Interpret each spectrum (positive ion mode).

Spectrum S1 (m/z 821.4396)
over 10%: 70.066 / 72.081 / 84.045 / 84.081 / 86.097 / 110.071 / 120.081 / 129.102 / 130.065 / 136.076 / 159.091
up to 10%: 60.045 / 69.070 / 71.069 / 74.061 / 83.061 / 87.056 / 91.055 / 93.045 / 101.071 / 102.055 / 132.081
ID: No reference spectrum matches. Formula: undetermined. Small ions: 110.071 C5H8N3+, 86.097 C5H12N+, 84.081 C5H10N+, 84.045 C4H6NO+, 70.066 C4H8N+. Possible markers: 110.071 (histidine immonium), 86.097 (leucine or isoleucine immonium), 84.081 (lysine or pipecolate immonium). RT 2.5 min.

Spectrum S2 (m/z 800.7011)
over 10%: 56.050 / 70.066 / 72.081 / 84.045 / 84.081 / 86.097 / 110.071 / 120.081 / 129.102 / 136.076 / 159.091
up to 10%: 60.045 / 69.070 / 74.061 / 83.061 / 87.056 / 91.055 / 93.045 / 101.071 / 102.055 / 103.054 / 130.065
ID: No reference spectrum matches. Formula: undetermined. Small ions: 110.071 C5H8N3+, 86.097 C5H12N+, 84.081 C5H10N+, 84.045 C4H6NO+, 70.066 C4H8N+. Possible markers: 110.071 (histidine immonium), 86.097 (leucine or isoleucine immonium), 84.081 (lysine or pipecolate immonium). RT 2.5 min.

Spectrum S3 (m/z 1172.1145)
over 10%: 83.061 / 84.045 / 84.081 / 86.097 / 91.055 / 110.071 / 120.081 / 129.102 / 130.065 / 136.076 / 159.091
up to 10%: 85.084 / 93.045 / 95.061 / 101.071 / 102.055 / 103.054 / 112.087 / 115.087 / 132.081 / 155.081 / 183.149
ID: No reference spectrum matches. Formula: undetermined. Small ions: 120.081 C8H10N+, 110.071 C5H8N3+, 86.097 C5H12N+, 84.081 C5H10N+, 84.045 C4H6NO+. Possible markers: 120.081 (phenylalanine immonium), 110.071 (histidine immonium), 86.097 (leucine or isoleucine immonium). RT 2.5 min.

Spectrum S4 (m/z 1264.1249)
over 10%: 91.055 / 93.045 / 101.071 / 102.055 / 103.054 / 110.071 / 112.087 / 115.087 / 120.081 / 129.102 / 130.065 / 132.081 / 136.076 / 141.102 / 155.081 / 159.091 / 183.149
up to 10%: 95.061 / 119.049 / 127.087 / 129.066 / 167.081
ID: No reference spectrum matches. Formula: undetermined. Small ions: 159.091 C10H11N2+, 130.065 C9H8N+, 120.081 C8H10N+, 110.071 C5H8N3+, 91.055 C7H7+. Possible markers: 159.091 (tryptophan immonium), 130.065 (indole methylene), 120.081 (phenylalanine immonium). RT 2.5 min.

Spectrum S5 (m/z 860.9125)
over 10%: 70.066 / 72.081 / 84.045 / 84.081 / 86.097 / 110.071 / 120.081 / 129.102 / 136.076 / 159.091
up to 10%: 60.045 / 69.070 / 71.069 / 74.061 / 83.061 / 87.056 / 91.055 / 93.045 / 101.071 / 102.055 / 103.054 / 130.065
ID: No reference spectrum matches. Formula: undetermined. Small ions: 120.081 C8H10N+, 110.071 C5H8N3+, 86.097 C5H12N+, 84.081 C5H10N+, 70.066 C4H8N+. Possible markers: 120.081 (phenylalanine immonium), 110.071 (histidine immonium), 86.097 (leucine or isoleucine immonium). RT 2.5 min.

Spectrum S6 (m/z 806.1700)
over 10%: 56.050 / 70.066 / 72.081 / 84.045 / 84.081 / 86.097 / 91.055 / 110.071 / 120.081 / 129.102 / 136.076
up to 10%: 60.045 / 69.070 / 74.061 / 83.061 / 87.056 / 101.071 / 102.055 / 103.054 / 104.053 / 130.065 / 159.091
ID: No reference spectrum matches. Formula: undetermined. Small ions: 120.081 C8H10N+, 110.071 C5H8N3+, 86.097 C5H12N+, 84.081 C5H10N+, 70.066 C4H8N+. Possible markers: 120.081 (phenylalanine immonium), 110.071 (histidine immonium), 84.081 (lysine or pipecolate immonium). RT 2.5 min.

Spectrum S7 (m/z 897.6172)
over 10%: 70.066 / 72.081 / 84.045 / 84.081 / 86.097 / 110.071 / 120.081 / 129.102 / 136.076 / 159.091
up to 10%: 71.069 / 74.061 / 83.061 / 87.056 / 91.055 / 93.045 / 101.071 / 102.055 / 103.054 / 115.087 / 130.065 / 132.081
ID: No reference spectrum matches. Formula: undetermined. Small ions: 120.081 C8H10N+, 110.071 C5H8N3+, 86.097 C5H12N+, 84.081 C5H10N+, 70.066 C4H8N+. Possible markers: 120.081 (phenylalanine immonium), 110.071 (histidine immonium), 86.097 (leucine or isoleucine immonium). RT 2.5 min.

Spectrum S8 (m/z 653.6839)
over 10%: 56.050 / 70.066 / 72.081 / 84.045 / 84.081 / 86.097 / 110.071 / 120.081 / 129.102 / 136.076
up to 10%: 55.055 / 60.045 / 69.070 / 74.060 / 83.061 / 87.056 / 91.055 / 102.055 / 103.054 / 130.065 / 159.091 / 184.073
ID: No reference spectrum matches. Formula: undetermined. Small ions: 120.081 C8H10N+, 110.071 C5H8N3+, 86.097 C5H12N+, 84.081 C5H10N+, 70.066 C4H8N+. Possible markers: 120.081 (phenylalanine immonium), 110.071 (histidine immonium), 84.081 (lysine or pipecolate immonium). RT 2.5 min.

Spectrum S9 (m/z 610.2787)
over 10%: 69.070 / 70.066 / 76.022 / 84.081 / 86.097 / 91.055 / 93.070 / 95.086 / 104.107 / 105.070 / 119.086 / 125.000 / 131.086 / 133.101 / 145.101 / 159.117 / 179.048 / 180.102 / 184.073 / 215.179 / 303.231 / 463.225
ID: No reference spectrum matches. Formula: undetermined. Small ions: 105.070 C8H9+, 104.107 C5H14NO+, 91.055 C7H7+, 86.097 C5H12N+, 70.066 C4H8N+. Possible markers: 104.107 (choline), 91.055 (benzyl or tropylium), 70.066 (proline immonium). RT 2.6 min.

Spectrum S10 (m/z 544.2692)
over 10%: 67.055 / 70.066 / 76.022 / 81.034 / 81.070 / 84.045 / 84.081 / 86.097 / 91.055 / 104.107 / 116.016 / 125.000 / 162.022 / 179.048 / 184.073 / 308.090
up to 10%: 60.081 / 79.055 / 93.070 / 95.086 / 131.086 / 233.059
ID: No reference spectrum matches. Candidate ion formulas, none certain: C28H43NNaO6S+, score 0.10. Small ions: 104.107 C5H14NO+, 86.097 C5H12N+, 84.081 C5H10N+, 84.045 C4H6NO+, 70.066 C4H8N+. Possible markers: 104.107 (choline), 84.045 (glutamate or glutamine fragment), 70.066 (proline immonium). RT 2.6 min.

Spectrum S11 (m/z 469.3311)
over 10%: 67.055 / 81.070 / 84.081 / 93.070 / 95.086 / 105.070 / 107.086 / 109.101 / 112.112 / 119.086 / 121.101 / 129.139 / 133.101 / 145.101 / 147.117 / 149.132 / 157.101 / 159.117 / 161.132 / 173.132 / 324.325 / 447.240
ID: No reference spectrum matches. Candidate ion formulas, none certain: C22H49N2O6S+, score 0.14. Small ions: 129.139 C7H17N2+, 119.086 C9H11+, 112.112 C7H14N+, 107.086 C8H11+, 95.086 C7H11+. RT 2.7 min.

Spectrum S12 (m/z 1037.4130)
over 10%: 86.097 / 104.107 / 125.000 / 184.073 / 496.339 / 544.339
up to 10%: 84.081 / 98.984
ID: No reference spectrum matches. Formula: undetermined. Small ions: 104.107 C5H14NO+, 86.097 C5H12N+. Possible markers: 104.107 (choline). RT 3.0 min.

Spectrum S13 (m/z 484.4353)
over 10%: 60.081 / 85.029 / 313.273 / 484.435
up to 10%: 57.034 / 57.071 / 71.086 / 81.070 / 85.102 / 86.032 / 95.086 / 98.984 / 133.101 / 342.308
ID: The ion is C29H58NO4+. This scan alone may not settle the call. Estimated probability 0.98. RT 3.3 min.

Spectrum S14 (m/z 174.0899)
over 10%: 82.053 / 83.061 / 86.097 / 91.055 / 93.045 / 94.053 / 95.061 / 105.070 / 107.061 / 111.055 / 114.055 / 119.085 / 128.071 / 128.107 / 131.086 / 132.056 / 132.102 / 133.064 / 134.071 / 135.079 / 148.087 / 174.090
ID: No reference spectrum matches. Formula: undetermined. Precursor loses HNCO to 131.086. Small ions: 134.071 C7H8N3+, 132.056 C7H6N3+, 119.085 C9H11+, 91.055 C7H7+, 86.097 C5H12N+. Possible markers: 91.055 (benzyl or tropylium), 86.097 (leucine or isoleucine immonium). RT 4.5 min.

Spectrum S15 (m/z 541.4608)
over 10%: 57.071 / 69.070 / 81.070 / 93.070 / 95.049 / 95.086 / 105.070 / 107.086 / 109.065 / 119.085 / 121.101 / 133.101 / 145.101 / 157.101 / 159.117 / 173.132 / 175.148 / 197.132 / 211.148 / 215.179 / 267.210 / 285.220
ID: The ion is C36H61O3+. Estimated probability 0.91. RT 5.4 min.
Candidates for C36H60O3 [M+H]+, with the chance of each: 16% CCCCCCCCCCCCCCCC(=O)OCC=C(C)C=CC=C(C)C=CC12OC1(C)CCCC2(C)C; 84% something else

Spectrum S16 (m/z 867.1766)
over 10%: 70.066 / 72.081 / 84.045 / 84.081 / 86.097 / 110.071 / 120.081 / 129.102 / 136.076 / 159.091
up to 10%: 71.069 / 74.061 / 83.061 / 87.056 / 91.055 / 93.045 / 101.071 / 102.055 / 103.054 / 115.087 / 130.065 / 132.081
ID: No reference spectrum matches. Formula: undetermined. Small ions: 120.081 C8H10N+, 110.071 C5H8N3+, 86.097 C5H12N+, 84.081 C5H10N+, 70.066 C4H8N+. Possible markers: 120.081 (phenylalanine immonium), 110.071 (histidine immonium), 84.081 (lysine or pipecolate immonium). RT 5.9 min.

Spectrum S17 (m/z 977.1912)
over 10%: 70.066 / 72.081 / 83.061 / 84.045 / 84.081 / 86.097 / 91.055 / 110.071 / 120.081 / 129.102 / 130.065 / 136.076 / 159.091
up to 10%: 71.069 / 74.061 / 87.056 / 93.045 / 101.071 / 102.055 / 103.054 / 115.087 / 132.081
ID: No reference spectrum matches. Formula: undetermined. Small ions: 120.081 C8H10N+, 110.071 C5H8N3+, 86.097 C5H12N+, 84.081 C5H10N+, 70.066 C4H8N+. Possible markers: 120.081 (phenylalanine immonium), 110.071 (histidine immonium), 86.097 (leucine or isoleucine immonium). RT 5.9 min.

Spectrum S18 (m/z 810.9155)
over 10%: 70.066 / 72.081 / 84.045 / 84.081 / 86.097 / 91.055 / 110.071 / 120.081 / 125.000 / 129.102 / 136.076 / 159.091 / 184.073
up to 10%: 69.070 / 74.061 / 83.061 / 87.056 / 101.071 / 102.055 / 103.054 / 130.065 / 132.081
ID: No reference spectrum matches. Formula: undetermined. Small ions: 120.081 C8H10N+, 110.071 C5H8N3+, 86.097 C5H12N+, 84.081 C5H10N+, 70.066 C4H8N+. Possible markers: 120.081 (phenylalanine immonium), 110.071 (histidine immonium), 84.081 (lysine or pipecolate immonium). RT 5.9 min.

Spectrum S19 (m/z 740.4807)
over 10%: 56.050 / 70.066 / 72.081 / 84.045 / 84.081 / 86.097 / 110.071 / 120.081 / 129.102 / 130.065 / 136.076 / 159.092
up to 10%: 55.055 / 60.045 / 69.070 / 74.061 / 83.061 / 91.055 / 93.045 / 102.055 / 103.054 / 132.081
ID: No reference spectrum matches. Formula: undetermined. Small ions: 110.071 C5H8N3+, 86.097 C5H12N+, 84.081 C5H10N+, 84.045 C4H6NO+, 70.066 C4H8N+. Possible markers: 110.071 (histidine immonium), 86.097 (leucine or isoleucine immonium), 84.081 (lysine or pipecolate immonium). RT 5.9 min.

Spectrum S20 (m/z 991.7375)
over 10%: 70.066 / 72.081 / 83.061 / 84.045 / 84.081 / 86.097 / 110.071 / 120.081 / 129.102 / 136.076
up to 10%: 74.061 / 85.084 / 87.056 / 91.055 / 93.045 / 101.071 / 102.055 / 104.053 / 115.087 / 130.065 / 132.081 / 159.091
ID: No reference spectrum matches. Formula: undetermined. Small ions: 110.071 C5H8N3+, 86.097 C5H12N+, 84.081 C5H10N+, 84.045 C4H6NO+, 70.066 C4H8N+. Possible markers: 110.071 (histidine immonium), 86.097 (leucine or isoleucine immonium), 84.081 (lysine or pipecolate immonium). RT 5.9 min.

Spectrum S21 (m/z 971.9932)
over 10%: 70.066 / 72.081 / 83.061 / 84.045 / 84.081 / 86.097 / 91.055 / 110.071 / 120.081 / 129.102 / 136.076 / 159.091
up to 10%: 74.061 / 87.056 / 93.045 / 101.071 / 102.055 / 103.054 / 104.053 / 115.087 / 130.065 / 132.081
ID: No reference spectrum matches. Formula: undetermined. Small ions: 120.081 C8H10N+, 110.071 C5H8N3+, 86.097 C5H12N+, 84.081 C5H10N+, 70.066 C4H8N+. Possible markers: 120.081 (phenylalanine immonium), 110.071 (histidine immonium), 86.097 (leucine or isoleucine immonium). RT 5.9 min.

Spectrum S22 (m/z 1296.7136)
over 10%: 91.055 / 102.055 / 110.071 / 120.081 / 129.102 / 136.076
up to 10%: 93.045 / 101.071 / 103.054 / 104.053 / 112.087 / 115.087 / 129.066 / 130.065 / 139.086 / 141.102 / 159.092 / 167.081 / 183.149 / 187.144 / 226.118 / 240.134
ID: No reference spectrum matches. Formula: undetermined. Small ions: 120.081 C8H10N+, 110.071 C5H8N3+, 102.055 C4H8NO2+, 101.071 C4H9N2O+, 91.055 C7H7+. Possible markers: 120.081 (phenylalanine immonium), 110.071 (histidine immonium). RT 5.9 min.

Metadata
Species: Mus musculus
Acquired on: Q Exactive Plus
Health: healthy
Treatment: uninfected, no treatment
Time: 17 days after infection
Method: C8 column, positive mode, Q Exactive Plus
Strain: C3H/HeJ
Material: liver
Project: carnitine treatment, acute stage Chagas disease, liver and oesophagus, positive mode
